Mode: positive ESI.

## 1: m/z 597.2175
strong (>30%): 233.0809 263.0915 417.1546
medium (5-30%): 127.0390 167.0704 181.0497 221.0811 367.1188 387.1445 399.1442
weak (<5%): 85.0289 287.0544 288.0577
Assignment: Ion formula C28H37O14+; adduct and structure open. Observed at 276 s.

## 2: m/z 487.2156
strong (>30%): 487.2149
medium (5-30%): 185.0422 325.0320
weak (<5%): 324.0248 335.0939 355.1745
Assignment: Ion formula probably C21H36NaO11+. This scan alone may not settle the call. Observed at 268 s.
Chance of each structure for C21H36O11 [M+Na]+: 0.11 C=CC(C)(CCC=C(C)CO)OC1OC(COC2OCC(O)C(O)C2O)C(O)C(O)C1O; 0.03 C=CC(C)(CCC=C(C)CO)OC1OC(COC2OCC(O)(CO)C2O)C(O)C(O)C1O; 0.86 not listed
Peaks: 185.0422 = C6H10NaO5+; 355.1745 = C16H28NaO7+; 487.2149 = C21H36NaO11+ precursor

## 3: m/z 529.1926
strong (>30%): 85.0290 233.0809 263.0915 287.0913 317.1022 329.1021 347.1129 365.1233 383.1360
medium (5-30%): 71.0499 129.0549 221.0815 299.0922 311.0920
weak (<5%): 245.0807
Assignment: Ion C24H33O13+, likely [M+H]+ of C24H32O13; structure open. Class: Organooxygen compounds. Observed at 269 s.
Peaks: 71.0499 = C4H7O+; 85.0290 = C4H5O2+; 129.0549 = C6H9O3+; 221.0815 = C12H13O4+; 233.0809 = C13H13O4+; 317.1022 = C17H17O6+; 347.1129 = C18H19O7+; 365.1233 = C18H21O8+; 383.1360 = C18H23O9+

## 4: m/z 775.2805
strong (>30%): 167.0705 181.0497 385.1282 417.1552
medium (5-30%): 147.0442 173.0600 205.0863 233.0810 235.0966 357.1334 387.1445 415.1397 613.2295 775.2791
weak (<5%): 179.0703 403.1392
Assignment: Ion formula C38H47O17+; adduct and structure open. Class: Lignan glycosides. Observed at 271 s.
Peaks: 147.0442 = C9H7O2+; 167.0705 = C9H11O3+; 173.0600 = C11H9O2+; 179.0703 = C10H11O3+; 181.0497 = C9H9O4+; 205.0863 = C12H13O3+; 233.0810 = C13H13O4+; 235.0966 = C13H15O4+; 387.1445 = C21H23O7+; 403.1392 = C21H23O8+; 415.1397 = C22H23O8+; 417.1552 = C22H25O8+; 613.2295 = C32H37O12+; 775.2791 = C38H47O17+ precursor

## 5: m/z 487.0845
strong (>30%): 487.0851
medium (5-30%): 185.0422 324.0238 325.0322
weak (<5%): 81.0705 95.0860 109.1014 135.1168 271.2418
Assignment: Tentatively Hyperoside, O=c1c(OC2OC(CO)C(O)C(O)C2O)c(-c2ccc(O)c(O)c2)oc2cc(O)cc(O)c12 or a related isomer (C21H20O12, [M+Na]+). Observed at 271 s.
Chance of each structure for C21H20O12 [M+Na]+: 0.64 Hyperoside, O=c1c(OC2OC(CO)C(O)C(O)C2O)c(-c2ccc(O)c(O)c2)oc2cc(O)cc(O)c12; 0.08 Isoquercitroside, O=c1c(OC2OC(C(O)CO)C(O)C2O)c(-c2ccc(O)c(O)c2)oc2cc(O)cc(O)c12; 0.28 not listed
Peaks: 81.0705 = C6H9+; 95.0860 = C7H11+; 109.1014 = C8H13+; 135.1168 = C10H15+; 185.0422 = C6H10NaO5+; 325.0322 = C15H10NaO7+; 487.0851 = C21H20NaO12+ precursor

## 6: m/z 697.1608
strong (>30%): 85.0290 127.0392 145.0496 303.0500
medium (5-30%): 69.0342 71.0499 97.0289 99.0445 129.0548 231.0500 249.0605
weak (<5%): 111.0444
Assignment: Ion formula C30H33O19+; adduct and structure open. Class: Flavonoids. Observed at 272 s.
Peaks: 69.0342 = C4H5O+; 71.0499 = C4H7O+; 85.0290 = C4H5O2+; 97.0289 = C5H5O2+; 99.0445 = C5H7O2+; 111.0444 = C6H7O2+; 127.0392 = C6H7O3+; 129.0548 = C6H9O3+; 145.0496 = C6H9O4+

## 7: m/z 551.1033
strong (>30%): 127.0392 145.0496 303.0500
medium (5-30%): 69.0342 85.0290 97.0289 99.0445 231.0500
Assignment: Tentatively Quercetin 3-O-malonylglucoside, O=C(O)CC(=O)OCC1OC(Oc2c(-c3ccc(O)c(O)c3)oc3cc(O)cc(O)c3c2=O)C(O)C(O)C1O or a related isomer (C24H22O15, [M+H]+). Class: Flavonoids. Observed at 271 s.
Chance of each structure for C24H22O15 [M+H]+: 0.67 Quercetin 3-O-malonylglucoside, O=C(O)CC(=O)OCC1OC(Oc2c(-c3ccc(O)c(O)c3)oc3cc(O)cc(O)c3c2=O)C(O)C(O)C1O; 0.33 not listed
Peaks: 69.0342 = C4H5O+; 85.0290 = C4H5O2+; 97.0289 = C5H5O2+; 99.0445 = C5H7O2+; 127.0392 = C6H7O3+; 145.0496 = C6H9O4+; 231.0500 = C9H11O7+

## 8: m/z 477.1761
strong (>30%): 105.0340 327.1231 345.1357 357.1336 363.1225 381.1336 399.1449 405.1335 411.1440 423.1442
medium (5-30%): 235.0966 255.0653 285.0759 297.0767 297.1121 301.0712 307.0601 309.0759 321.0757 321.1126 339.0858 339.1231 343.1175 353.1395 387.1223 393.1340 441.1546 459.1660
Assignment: Ion C24H29O10+, likely [M+H]+ of C24H28O10; structure open. Observed at 267 s.
Peaks: 105.0340 = C7H5O+; 235.0966 = C13H15O4+; 297.0767 = C17H13O5+; 301.0712 = C16H13O6+; 327.1231 = C19H19O5+; 339.1231 = C20H19O5+; 345.1357 = C19H21O6+; 353.1395 = C21H21O5+; 357.1336 = C20H21O6+; 381.1336 = C22H21O6+ (loss of C2H8O4); 393.1340 = C23H21O6+ (loss of CH8O4); 399.1449 = C22H23O7+ (loss of C2H6O3); 405.1335 = C24H21O6+ (loss of H8O4); 423.1442 = C24H23O7+ (loss of 3 H2O); 459.1660 = C24H27O9+ (loss of H2O)

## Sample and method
Sample origin: Hypericum perforatum
Instrument: Orbitrap Fusion
Run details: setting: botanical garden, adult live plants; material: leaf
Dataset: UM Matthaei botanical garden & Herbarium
Tags: Plant peptides
